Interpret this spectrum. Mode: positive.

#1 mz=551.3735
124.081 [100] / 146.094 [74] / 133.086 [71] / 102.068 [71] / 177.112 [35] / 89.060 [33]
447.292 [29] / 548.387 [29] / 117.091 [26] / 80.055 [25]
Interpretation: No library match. No formula scored well. Small ions: 89.060 C4H9O2+. Eluted at 7.4 min.

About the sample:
Source given for the study: food metagenome
Acquired on: maXis
Study design: Untargeted LC-MS/MS metabolomics of non-fermented liquid foods and beverages such as sauces, juices, milks and sodas, from the Global FoodOmics project. Samples are ethanol extracts of diverse food items, with blanks and a standard mix as controls.
Method: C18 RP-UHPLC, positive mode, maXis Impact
Extract: ethanol
Dataset: GFOP - Food - Plate8 normalLQ
